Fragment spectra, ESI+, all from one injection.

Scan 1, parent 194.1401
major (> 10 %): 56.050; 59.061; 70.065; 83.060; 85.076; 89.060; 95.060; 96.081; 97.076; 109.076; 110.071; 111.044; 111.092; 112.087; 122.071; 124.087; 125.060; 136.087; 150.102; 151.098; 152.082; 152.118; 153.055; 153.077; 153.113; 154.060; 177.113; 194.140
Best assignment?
Ion formula probably C9H16N5+. (p = 0.88). RT 11.3 min.
Peak formulas, by exact mass: 56.050 C3H6N+ | 59.061 C2H7N2+ | 70.065 C4H8N+ | 83.060 C4H7N2+ | 85.076 C4H9N2+ | 95.060 C5H7N2+ loss of C4H9N3 | 96.081 C6H10N+ loss of C3H6N4 | 97.076 C5H9N2+ loss of C4H7N3 | 109.076 C6H9N2+ loss of C3H7N3 | 110.071 C5H8N3+ loss of C4H8N2 | 111.092 C6H11N2+ loss of C3H5N3 | 112.087 C5H10N3+ loss of C4H6N2 | 122.071 C6H8N3+ loss of C3H8N2 | 124.087 C6H10N3+ loss of C3H6N2 | 136.087 C7H10N3+ loss of C2H6N2 | 150.102 C8H12N3+ loss of CH4N2 | 151.098 C7H11N4+ loss of C2H5N | 152.118 C8H14N3+ loss of CH2N2 | 153.113 C7H13N4+ loss of C2H3N | 194.140 precursor

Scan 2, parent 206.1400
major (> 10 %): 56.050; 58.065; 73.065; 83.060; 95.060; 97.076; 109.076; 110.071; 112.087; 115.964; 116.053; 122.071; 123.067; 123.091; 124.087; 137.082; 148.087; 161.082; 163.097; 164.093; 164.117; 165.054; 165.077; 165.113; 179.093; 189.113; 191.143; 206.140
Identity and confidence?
Ion formula probably C10H16N5+. (p = 0.88). RT 11.3 min.
Peak formulas, by exact mass: 56.050 C3H6N+ | 58.065 C3H8N+ | 83.060 C4H7N2+ | 95.060 C5H7N2+ | 97.076 C5H9N2+ | 109.076 C6H9N2+ loss of C4H7N3 | 110.071 C5H8N3+ loss of C5H8N2 | 112.087 C5H10N3+ loss of C5H6N2 | 122.071 C6H8N3+ loss of C4H8N2 | 123.067 C5H7N4+ loss of C5H9N | 123.091 C7H11N2+ loss of C3H5N3 | 124.087 C6H10N3+ loss of C4H6N2 | 137.082 C6H9N4+ loss of C4H7N | 148.087 C8H10N3+ loss of C2H6N2 | 161.082 C8H9N4+ loss of C2H7N | 163.097 C8H11N4+ loss of C2H5N | 164.093 C7H10N5+ loss of C3H6 | 164.117 C9H14N3+ loss of CH2N2 | 165.113 C8H13N4+ loss of C2H3N | 189.113 C10H13N4+ loss of NH3 | 206.140 precursor

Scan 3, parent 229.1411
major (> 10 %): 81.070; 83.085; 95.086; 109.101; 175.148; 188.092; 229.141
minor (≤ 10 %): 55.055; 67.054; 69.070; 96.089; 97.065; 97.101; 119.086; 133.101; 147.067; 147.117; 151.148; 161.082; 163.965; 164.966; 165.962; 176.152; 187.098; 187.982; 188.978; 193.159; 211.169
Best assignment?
Formula: undetermined. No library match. RT 11.3 min.

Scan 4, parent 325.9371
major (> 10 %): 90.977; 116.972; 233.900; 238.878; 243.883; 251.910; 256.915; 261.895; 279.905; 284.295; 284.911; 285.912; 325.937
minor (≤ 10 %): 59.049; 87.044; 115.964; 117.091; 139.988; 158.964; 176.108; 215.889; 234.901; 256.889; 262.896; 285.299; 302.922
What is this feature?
Likely inorganic or metal-containing ion. (p = 0.80). RT 11.3 min.

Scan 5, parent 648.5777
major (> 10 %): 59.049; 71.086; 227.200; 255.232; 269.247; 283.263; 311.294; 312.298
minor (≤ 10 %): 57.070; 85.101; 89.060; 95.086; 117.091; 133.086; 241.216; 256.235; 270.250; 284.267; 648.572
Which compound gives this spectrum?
Formula candidates: C37H78NO7+, score 0.54. The first would be C37H74O7 as [M+NH4]+. Under C37H78NO7+: fragment formulas: 311.294 C20H39O2+, 283.263 C18H35O2+, 269.247 C17H33O2+, 255.232 C16H31O2+, 227.200 C14H27O2+, 85.101 C6H13+, 71.086 C5H11+, 59.049 C3H7O+, 57.070 C4H9+. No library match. RT 11.3 min.

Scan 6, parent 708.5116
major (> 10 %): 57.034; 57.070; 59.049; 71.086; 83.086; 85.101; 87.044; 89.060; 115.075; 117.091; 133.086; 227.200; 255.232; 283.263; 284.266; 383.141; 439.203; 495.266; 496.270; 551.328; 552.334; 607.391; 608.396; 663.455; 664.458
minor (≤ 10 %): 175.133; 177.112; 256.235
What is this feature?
Losses from the precursor: C2H7N to 663.455. Low-mass fragments fit 133.086 C6H13O3+, 117.091 C6H13O2+, 115.075 C6H11O2+, 89.060 C4H9O2+, 87.044 C4H7O2+, 85.101 C6H13+, 83.086 C6H11+, 71.086 C5H11+, 59.049 C3H7O+, 57.070 C4H9+, 57.034 C3H5O+. Formula: undetermined. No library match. RT 11.4 min.

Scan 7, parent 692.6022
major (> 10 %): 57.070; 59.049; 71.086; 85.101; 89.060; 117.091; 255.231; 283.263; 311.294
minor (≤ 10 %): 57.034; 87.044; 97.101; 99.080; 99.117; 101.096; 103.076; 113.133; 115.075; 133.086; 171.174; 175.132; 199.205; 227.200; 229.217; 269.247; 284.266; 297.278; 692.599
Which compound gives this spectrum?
Formula candidates: C39H82NO8+, score 0.81. Under C39H82NO8+: peaks explained: 311.294 C20H39O2+, 297.278 C19H37O2+, 283.263 C18H35O2+, 269.247 C17H33O2+, 255.231 C16H31O2+, 229.217 C14H29O2+, 227.200 C14H27O2+, 171.174 C11H23O+, 117.091 C6H13O2+, 115.075 C6H11O2+, 113.133 C8H17+, 101.096 C6H13O+, 99.117 C7H15+, 87.044 C4H7O2+, 85.101 C6H13+, 71.086 C5H11+, 59.049 C3H7O+, 57.070 C4H9+, 57.034 C3H5O+. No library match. RT 11.4 min.

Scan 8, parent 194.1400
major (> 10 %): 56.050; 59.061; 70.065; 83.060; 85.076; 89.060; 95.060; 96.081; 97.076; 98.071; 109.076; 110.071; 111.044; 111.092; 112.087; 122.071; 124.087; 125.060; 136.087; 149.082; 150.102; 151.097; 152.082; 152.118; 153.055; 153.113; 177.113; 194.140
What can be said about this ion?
Ion formula probably C9H16N5+. (p = 0.88). RT 11.5 min.
Peak formulas, by exact mass: 56.050 C3H6N+ | 59.061 C2H7N2+ | 70.065 C4H8N+ | 83.060 C4H7N2+ | 85.076 C4H9N2+ | 95.060 C5H7N2+ loss of C4H9N3 | 96.081 C6H10N+ loss of C3H6N4 | 97.076 C5H9N2+ loss of C4H7N3 | 98.071 C4H8N3+ loss of C5H8N2 | 109.076 C6H9N2+ loss of C3H7N3 | 110.071 C5H8N3+ loss of C4H8N2 | 111.092 C6H11N2+ loss of C3H5N3 | 112.087 C5H10N3+ loss of C4H6N2 | 122.071 C6H8N3+ loss of C3H8N2 | 124.087 C6H10N3+ loss of C3H6N2 | 136.087 C7H10N3+ loss of C2H6N2 | 149.082 C7H9N4+ loss of C2H7N | 150.102 C8H12N3+ loss of CH4N2 | 151.097 C7H11N4+ loss of C2H5N | 152.118 C8H14N3+ loss of CH2N2 | 153.113 C7H13N4+ loss of C2H3N | 194.140 precursor

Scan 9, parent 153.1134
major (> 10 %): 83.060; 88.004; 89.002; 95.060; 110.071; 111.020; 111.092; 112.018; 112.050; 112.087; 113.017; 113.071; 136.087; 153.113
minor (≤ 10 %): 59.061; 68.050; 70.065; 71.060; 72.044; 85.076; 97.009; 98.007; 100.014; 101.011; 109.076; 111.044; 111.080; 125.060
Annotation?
Ion formula C7H13N4+; adduct and structure open. RT 11.5 min.

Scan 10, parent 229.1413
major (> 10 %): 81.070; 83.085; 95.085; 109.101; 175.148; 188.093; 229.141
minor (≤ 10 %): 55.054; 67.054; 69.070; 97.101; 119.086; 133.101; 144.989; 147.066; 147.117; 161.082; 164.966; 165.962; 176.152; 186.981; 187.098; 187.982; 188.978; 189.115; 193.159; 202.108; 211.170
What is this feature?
Formula: undetermined. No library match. RT 11.5 min.

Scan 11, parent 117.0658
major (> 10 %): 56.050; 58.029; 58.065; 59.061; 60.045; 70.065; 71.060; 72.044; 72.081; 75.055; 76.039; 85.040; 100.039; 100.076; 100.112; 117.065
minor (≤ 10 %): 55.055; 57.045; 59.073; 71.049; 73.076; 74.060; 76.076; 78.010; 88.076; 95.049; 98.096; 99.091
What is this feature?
Likely formula C4H8N2O2 ([M+H]+, ion C4H9N2O2+). (p = 0.89). RT 11.5 min.
Peak formulas, by exact mass: 56.050 C3H6N+ loss of CH3NO2 | 57.045 C2H5N2+ loss of C2H4O2 | 58.029 C2H4NO+ loss of C2H5NO | 58.065 C3H8N+ loss of CHNO2 | 59.061 C2H7N2+ loss of C2H2O2 | 60.045 C2H6NO+ loss of C2H3NO | 71.060 C3H7N2+ loss of CH2O2 | 72.044 C3H6NO+ loss of CH3NO | 73.076 C3H9N2+ loss of CO2 | 74.060 C3H8NO+ loss of HNCO | 75.055 C2H7N2O+ loss of C2H2O | 76.039 C2H6NO2+ loss of C2H3N | 85.040 C3H5N2O+ loss of CH4O | 100.039 C4H6NO2+ loss of NH3 | 117.065 precursor
Structure candidates for C4H8N2O2 [M+H]+, most likely first: CC(=O)NNC(C)=O, p=0.13 | N-Acetylglycinamide, CC(=O)NCC(N)=O, p=0.04 | something else, p=0.83

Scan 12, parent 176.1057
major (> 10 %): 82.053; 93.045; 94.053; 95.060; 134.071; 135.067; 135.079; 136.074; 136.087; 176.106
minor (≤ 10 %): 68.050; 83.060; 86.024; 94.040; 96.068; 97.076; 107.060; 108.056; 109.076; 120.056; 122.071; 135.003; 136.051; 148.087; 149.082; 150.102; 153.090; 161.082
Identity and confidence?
Low-mass fragments fit 149.082 C7H9N4+, 148.087 C8H10N3+, 136.087 C7H10N3+, 135.067 C6H7N4+, 134.071 C7H8N3+, 122.071 C6H8N3+, 120.056 C6H6N3+, 109.076 C6H9N2+, 107.060 C6H7N2+, 68.050 C4H6N+. Formula: undetermined. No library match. RT 11.6 min.

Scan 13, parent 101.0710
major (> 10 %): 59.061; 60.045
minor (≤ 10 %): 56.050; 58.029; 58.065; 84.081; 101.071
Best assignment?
Likely formula C4H8N2O ([M+H]+, ion C4H9N2O+). (p = 0.80). RT 11.6 min.
Peak formulas, by exact mass: 56.050 C3H6N+ loss of CH3NO | 58.065 C3H8N+ loss of HNCO | 59.061 C2H7N2+ loss of C2H2O | 60.045 C2H6NO+ loss of C2H3N | 101.071 precursor

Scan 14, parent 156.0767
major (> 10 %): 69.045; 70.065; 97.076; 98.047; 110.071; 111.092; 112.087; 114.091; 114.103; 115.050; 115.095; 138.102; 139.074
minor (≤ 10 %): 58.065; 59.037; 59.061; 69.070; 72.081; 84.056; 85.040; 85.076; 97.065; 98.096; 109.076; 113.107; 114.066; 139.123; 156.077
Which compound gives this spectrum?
[M+H]+ of C6H9N3O2; best candidate, uncertain: histidine, NC(Cc1c[nH]cn1)C(=O)O. (p = 0.56). RT 11.6 min.
Peak formulas, by exact mass: 58.065 C3H8N+ loss of C3H2N2O2 | 59.061 C2H7N2+ loss of C4H3NO2 | 69.045 C3H5N2+ loss of C3H5NO2 | 69.070 C5H9+ loss of CHN3O2 | 70.065 C4H8N+ loss of C2H2N2O2 | 72.081 C4H10N+ loss of C2N2O2 | 84.056 C3H6N3+ loss of C3H4O2 | 85.040 C3H5N2O+ loss of C3H5NO | 85.076 C4H9N2+ loss of C2HNO2 | 97.076 C5H9N2+ loss of CHNO2 | 110.071 C5H8N3+ loss of CH2O2 | 112.087 C5H10N3+ loss of CO2 | 114.066 C4H8N3O+ loss of C2H2O | 115.050 C4H7N2O2+ loss of C2H3N | 139.074 C6H9N3O+• | 156.077 precursor
Structure candidates for C6H9N3O2 [M+H]+, most likely first: histidine, NC(Cc1c[nH]cn1)C(=O)O, p=0.56 | something else, p=0.44

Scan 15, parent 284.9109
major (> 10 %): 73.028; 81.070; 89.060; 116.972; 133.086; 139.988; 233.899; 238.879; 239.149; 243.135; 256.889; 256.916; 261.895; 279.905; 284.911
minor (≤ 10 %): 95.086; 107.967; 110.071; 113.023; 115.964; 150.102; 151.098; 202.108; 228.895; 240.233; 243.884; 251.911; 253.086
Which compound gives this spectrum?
Likely inorganic or metal-containing ion. (p = 0.80). RT 11.6 min.

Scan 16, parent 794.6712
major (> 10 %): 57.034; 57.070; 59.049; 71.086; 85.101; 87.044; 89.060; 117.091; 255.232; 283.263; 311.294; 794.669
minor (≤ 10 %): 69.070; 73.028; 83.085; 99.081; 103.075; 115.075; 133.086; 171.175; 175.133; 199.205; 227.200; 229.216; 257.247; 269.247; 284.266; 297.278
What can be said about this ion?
Likely formula C44H88O10 ([M+NH4]+, ion C44H92NO10+). Class: Fatty Acyls. This scan alone may not settle the call. (p = 0.77). RT 11.6 min.
Peak formulas, by exact mass: 57.034 C3H5O+ | 57.070 C4H9+ | 59.049 C3H7O+ | 69.070 C5H9+ | 71.086 C5H11+ | 73.028 C3H5O2+ | 83.085 C6H11+ | 85.101 C6H13+ | 87.044 C4H7O2+ | 99.081 C6H11O+ | 103.075 C5H11O2+ | 115.075 C6H11O2+ | 117.091 C6H13O2+ | 171.175 C11H23O+ | 175.133 C9H19O3+ | 199.205 C13H27O+ | 227.200 C14H27O2+ | 229.216 C14H29O2+ | 255.232 C16H31O2+ | 257.247 C16H33O2+ | 269.247 C17H33O2+ | 283.263 C18H35O2+ | 297.278 C19H37O2+ | 311.294 C20H39O2+ | 794.669 precursor
Structure candidates for C44H88O10 [M+NH4]+, most likely first: CCCCCCCCCCCCCCCC(=O)OCCOCCOCCOCCOCCOCCOCCOCCOCCCCCCCCCCCC, p=0.35 | CCCCCCCCCCCCCCOCCOCCOCCOCCOCCOCCOCCOCCOC(=O)CCCCCCCCCCCCC (in silico), p=0.03 | something else, p=0.62

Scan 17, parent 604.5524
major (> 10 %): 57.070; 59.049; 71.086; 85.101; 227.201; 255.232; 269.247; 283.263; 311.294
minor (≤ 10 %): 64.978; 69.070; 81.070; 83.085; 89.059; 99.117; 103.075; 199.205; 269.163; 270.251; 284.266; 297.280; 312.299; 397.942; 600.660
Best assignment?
Low-mass fragments fit 85.101 C6H13+, 71.086 C5H11+, 59.049 C3H7O+, 57.070 C4H9+. Formula candidates: C35H74NO6+, score 0.12. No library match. RT 11.6 min.

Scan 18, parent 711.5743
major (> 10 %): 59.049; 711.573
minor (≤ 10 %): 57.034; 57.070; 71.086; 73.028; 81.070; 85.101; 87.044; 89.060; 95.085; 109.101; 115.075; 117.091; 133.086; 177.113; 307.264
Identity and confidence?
Tentatively CCCCCCCCCCCCCCCC(=O)OCCOCCOCCOCCOCCOCCOCCCCCCCCCCCC or a related isomer (C40H80O8, [M+Na]+). This ion alone may not settle the call. (p = 0.60). RT 11.6 min.
Peak formulas, by exact mass: 57.034 C3H5O+ | 57.070 C4H9+ | 59.049 C3H7O+ | 71.086 C5H11+ | 73.028 C3H5O2+ | 81.070 C6H9+ | 85.101 C6H13+ | 87.044 C4H7O2+ | 95.085 C7H11+ | 109.101 C8H13+ | 115.075 C6H11O2+ | 117.091 C6H13O2+ | 307.264 C20H35O2+ | 711.573 precursor

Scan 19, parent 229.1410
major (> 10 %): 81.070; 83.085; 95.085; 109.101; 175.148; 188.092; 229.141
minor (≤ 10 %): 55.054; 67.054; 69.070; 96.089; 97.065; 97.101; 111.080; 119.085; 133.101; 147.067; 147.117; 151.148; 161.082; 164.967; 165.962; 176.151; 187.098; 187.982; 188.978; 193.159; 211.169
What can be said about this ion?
Formula: undetermined. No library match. RT 11.7 min.

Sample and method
Source given for the study: built environment
Acquired on: Q Exactive
Sample metadata: setting: office building; surface location: microwave handle; material: metal surface swab; method: C18 positive ESI Q Exactive Plus; extract: 50% ethanol
Study: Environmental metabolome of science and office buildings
Keywords: built environment
